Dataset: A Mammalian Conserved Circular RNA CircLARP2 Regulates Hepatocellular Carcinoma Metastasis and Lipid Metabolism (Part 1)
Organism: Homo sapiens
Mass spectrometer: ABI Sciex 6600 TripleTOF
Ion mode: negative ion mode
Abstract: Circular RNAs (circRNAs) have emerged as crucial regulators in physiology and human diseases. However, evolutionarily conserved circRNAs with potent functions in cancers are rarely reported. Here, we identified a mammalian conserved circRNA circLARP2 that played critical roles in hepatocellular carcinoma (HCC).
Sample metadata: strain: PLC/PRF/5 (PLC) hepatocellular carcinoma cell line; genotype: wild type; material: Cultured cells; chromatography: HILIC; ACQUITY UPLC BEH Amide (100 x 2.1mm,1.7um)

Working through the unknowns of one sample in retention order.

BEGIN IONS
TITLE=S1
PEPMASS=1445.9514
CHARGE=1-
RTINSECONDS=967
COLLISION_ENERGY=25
152.996 35
253.218 71 C16H29O2-
279.234 100 C18H31O2-
281.250 49 C18H33O2-
389.211 17
415.227 21
827.432 16
829.444 13
855.452 14
1445.952 50 C79H140NaO17P2- (precursor)
END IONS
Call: Best ion formula, uncertain: C79H140NaO17P2-. This ion alone may not settle the call.

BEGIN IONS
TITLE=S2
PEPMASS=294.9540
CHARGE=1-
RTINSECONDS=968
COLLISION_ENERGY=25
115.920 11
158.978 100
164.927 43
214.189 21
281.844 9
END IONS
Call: Reads as inorganic or metal-containing ion.

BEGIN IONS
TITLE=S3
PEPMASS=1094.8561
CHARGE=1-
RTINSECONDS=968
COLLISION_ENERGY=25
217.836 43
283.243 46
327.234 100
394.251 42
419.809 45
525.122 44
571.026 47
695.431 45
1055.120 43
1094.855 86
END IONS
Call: Best ion formula, uncertain: C67H117NO8P-.

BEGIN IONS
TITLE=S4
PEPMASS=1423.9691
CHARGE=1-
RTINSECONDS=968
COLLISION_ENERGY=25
78.958 40
152.995 65 C3H6O5P-
253.218 75 C16H29O2-
279.234 100 C18H31O2-
281.250 47 C18H33O2-
389.211 25 C19H34O6P-
415.227 33 C21H36O6P-
669.453 15
697.484 14
1423.969 17 C79H141O17P2- (precursor)
END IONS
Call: Best ion formula, uncertain: C79H141O17P2-.

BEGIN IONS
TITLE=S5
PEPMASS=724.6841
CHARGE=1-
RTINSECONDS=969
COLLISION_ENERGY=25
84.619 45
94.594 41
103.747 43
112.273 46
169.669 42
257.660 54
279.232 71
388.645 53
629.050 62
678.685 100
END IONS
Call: The ion is C45H90NO5-. This scan alone may not settle the call. Much of the strong signal is not assigned to this ion.

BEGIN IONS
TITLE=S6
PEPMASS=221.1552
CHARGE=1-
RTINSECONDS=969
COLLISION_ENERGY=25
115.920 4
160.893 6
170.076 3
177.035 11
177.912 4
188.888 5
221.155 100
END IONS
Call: The ion is C14H21O2-. May be an in-source fragment.

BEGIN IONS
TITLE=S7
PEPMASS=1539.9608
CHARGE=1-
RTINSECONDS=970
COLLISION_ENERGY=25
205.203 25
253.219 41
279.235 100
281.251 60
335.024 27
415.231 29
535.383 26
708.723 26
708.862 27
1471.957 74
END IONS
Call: Best ion formula, uncertain: C86H141O19P2-.

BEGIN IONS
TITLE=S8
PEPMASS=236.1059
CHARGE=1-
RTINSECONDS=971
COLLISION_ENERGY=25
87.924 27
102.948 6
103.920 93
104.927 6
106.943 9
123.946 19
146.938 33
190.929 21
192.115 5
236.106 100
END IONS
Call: Reads as inorganic or metal-containing ion. The spectrum may be mixed.

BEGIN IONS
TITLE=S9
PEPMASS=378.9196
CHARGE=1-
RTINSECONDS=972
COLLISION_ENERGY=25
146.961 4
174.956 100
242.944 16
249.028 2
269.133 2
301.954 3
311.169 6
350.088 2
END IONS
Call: Reads as inorganic or metal-containing ion.

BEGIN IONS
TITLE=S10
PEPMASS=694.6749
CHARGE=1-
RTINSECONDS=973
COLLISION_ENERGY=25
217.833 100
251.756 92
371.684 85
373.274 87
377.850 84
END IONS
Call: Best ion formula, uncertain: C44H88NO4-. Much of the strong signal is not assigned to this ion.

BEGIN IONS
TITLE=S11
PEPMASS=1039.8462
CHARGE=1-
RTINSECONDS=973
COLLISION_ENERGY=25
168.043 31 C4H11NO4P-
228.006 10
255.233 11
283.263 14
306.806 11
309.282 34 C20H37O2-
525.396 10
669.533 47
697.569 21 C40H78N2O5P-
979.824 100 C58H112N2O7P-
END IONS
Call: Ion C60H116N2O9P-, likely [M+HCOO]- of C59H115N2O7P; structure open.
Possible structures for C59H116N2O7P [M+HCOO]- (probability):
- CCCCCCCCC=CCCCCCCCCCC(=O)OC(C=CCCCCCCCCCCC)C(COP(=O)(O)OCC[N+](C)(C)C)NC(=O)CCCCCCCCCCCCCCCCC (0.09)
- CCCCCCCCC=CCCCCCCCCCC(=O)OC(C=CCCCCCCCCCCCCC)C(COP(=O)(O)OCC[N+](C)(C)C)NC(=O)CCCCCCCCCCCCCCC (0.05)
- other (0.86)

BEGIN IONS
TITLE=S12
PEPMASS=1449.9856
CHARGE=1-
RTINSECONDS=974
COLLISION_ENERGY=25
78.958 38
152.996 65 C3H6O5P-
253.218 38 C16H29O2-
279.234 100 C18H31O2-
281.250 50 C18H33O2-
305.250 21 C20H33O2-
389.211 14 C19H34O6P-
415.227 33 C21H36O6P-
695.472 13
697.483 14
END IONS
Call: Best ion formula, uncertain: C81H143O17P2-.

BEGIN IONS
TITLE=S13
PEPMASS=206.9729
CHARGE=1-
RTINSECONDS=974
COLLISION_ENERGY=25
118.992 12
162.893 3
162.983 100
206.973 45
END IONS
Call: Reads as inorganic or metal-containing ion.

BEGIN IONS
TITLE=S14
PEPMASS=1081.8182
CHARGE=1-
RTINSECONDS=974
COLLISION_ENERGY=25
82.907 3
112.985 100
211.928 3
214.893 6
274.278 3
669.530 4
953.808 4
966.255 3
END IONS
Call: Best ion formula, uncertain: C59H115N2NaO11P-. This ion alone may not settle the call.

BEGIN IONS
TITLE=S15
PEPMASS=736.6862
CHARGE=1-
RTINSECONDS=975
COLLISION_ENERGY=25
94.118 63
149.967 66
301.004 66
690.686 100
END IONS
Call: Best ion formula, uncertain: C46H90NO5-.

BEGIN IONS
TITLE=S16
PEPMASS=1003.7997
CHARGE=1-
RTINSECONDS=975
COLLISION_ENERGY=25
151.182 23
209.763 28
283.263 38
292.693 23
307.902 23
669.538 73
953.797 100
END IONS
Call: Best ion formula, uncertain: C64H107O8-. This scan alone may not settle the call. Much of the strong signal is not assigned to this ion.

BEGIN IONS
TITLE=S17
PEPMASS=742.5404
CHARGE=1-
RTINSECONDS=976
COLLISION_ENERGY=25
147.107 12
279.234 14 C18H31O2-
281.250 100 C18H33O2-
334.243 15
742.544 15 C41H77NO8P- (precursor)
END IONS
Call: Ion C41H77NO8P-, likely [M-H]- of C41H78NO8P; structure open. This scan alone may not settle the call.

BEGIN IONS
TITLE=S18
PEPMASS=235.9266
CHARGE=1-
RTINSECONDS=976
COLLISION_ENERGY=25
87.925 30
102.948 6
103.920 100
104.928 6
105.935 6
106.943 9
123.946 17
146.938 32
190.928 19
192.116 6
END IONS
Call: Reads as inorganic or metal-containing ion.

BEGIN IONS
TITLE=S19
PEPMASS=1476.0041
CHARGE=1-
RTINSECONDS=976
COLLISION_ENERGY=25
78.958 51
152.995 83 C3H6O5P-
253.218 31 C16H29O2-
279.234 100 C18H31O2-
281.250 59 C18H33O2-
305.250 38 C20H33O2-
415.227 32 C21H36O6P-
433.239 15 C28H33O4-
697.485 15
721.487 16
END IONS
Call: Best ion formula, uncertain: C83H145O17P2-. This scan alone may not settle the call.

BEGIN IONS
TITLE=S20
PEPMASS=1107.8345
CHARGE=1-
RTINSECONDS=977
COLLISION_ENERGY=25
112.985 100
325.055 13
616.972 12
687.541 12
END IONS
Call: Best ion formula, uncertain: C61H117N2NaO11P-. This ion alone may not settle the call.

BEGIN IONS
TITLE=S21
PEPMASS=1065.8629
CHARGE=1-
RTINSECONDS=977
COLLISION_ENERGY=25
168.042 40 C8H8O4-•
227.873 23
281.250 37 C18H33O2-
298.276 24 C18H36NO2-
723.583 44 C42H80N2O5P-
1005.838 100 C60H114N2O7P-
END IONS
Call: Tentatively CCCCCCCCC=CCCCCCCCCCCCC(=O)NC(COP(=O)([O-])OCC[N+](C)(C)C)C(C=CCCCCCCCCCCCCC)OC(=O)CCCCCC=CCCCCCCCC or a related isomer (C61H117N2O7P, [M+HCOO]-). This scan alone may not settle the call.

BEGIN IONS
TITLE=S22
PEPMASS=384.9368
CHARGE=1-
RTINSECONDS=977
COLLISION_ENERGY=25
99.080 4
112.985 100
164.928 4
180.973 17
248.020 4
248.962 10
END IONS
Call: Reads as salt cluster ion (C6O6F9Na2-).

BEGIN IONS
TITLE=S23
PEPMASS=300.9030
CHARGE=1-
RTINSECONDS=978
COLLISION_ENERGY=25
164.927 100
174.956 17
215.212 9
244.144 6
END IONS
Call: Reads as inorganic or metal-containing ion.

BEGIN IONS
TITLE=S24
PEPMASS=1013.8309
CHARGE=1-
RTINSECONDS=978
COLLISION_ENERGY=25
78.958 13
168.043 32 C4H11NO4P-
255.234 4
283.265 65 C18H35O2-
669.537 77 C38H74N2O5P-
687.550 5
697.565 3
953.809 100 C56H110N2O7P-
END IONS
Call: Ion C58H114N2O9P-, likely [M+HCOO]- of C57H113N2O7P; structure open.
Possible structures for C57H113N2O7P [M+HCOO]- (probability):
- CCCCCCCCCCCCCC=CC(OC(=O)CCCCCCCCCCCCCCCCC)C(COP(=O)([O-])OCC[N+](C)(C)C)NC(=O)CCCCCCCCCCCCCCC (0.23)
- CCCCCCCCCCCC=CC(OC(=O)CCCCCCCCCCCCCCCCC)C(COP(=O)([O-])OCC[N+](C)(C)C)NC(=O)CCCCCCCCCCCCCCCCC (0.11)
- CCCCCCCCCCCCC=CC(OC(=O)CCCCCCCCCCCCCCCCC)C(COP(=O)([O-])OCC[N+](C)(C)C)NC(=O)CCCCCCCCCCCCCCCC (0.03)
- other (0.63)

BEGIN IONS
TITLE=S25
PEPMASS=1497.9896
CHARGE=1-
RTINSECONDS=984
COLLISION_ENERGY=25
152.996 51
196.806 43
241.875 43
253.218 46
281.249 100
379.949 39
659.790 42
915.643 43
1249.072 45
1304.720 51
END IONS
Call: Best ion formula, uncertain: C83H144NaO17P2-. This ion alone may not settle the call.

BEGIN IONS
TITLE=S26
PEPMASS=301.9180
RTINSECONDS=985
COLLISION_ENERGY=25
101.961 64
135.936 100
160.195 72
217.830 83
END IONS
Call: Reads as inorganic or metal-containing ion.

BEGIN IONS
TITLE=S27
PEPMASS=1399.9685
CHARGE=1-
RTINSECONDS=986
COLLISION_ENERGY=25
78.958 32
152.995 53 C3H6O5P-
253.218 100 C16H29O2-
279.234 12 C18H31O2-
281.250 69 C18H33O2-
389.211 36 C19H34O6P-
407.222 13 C19H36O7P-
417.243 17 C21H38O6P-
671.469 30
1399.966 14 C77H141O17P2- (precursor)
END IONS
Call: Best ion formula, uncertain: C77H141O17P2-. This scan alone may not settle the call.

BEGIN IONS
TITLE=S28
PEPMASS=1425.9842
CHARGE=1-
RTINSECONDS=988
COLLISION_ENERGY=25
78.958 47
152.995 74 C3H6O5P-
253.218 75 C16H29O2-
279.234 82 C18H31O2-
281.250 100 C18H33O2-
389.211 27 C19H34O6P-
415.227 32 C21H36O6P-
417.243 22 C21H38O6P-
671.469 27
697.485 24
END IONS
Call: Best ion formula, uncertain: C79H143O17P2-.

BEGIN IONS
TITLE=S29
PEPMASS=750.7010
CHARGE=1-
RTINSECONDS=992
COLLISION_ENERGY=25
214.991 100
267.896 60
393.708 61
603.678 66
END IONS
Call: Best ion formula, uncertain: C47H92NO5-. This scan alone may not settle the call. Much of the strong signal is not assigned to this ion.

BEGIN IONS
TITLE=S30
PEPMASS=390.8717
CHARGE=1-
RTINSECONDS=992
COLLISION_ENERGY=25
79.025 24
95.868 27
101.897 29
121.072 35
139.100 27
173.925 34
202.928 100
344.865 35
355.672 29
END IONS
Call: Reads as inorganic or metal-containing ion.

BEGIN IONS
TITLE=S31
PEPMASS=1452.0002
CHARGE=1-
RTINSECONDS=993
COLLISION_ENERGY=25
78.958 40
152.996 64 C3H6O5P-
253.218 18 C16H29O2-
279.234 100 C18H31O2-
281.250 92 C18H33O2-
415.227 35 C21H36O6P-
417.243 22 C21H38O6P-
433.237 14 C21H38O7P-
697.485 30
1451.998 14 C81H145O17P2- (precursor)
END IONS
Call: Best ion formula, uncertain: C81H145O17P2-.

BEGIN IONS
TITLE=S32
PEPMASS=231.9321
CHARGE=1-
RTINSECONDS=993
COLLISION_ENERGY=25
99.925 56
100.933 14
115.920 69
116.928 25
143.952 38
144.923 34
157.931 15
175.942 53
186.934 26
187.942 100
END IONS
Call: Reads as inorganic or metal-containing ion.

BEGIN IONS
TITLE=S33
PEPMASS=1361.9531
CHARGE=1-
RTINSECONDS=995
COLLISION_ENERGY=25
78.958 51
152.996 94 C3H6O5P-
227.201 35
241.217 44 C15H29O2-
253.218 49 C16H29O2-
255.234 100 C16H31O2-
281.249 49 C18H33O2-
301.899 36
391.228 40 C19H36O6P-
1361.967 31 C74H139O17P2- (precursor)
END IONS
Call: A weak lead: CL 65:2, C74H140O17P2, [M-H]-.

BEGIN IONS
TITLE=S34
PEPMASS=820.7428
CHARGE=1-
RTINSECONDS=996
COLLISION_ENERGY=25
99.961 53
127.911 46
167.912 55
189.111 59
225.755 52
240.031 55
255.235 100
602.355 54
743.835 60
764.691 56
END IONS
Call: Best ion formula, uncertain: C51H98NO6-. Much of the strong signal is not assigned to this ion.
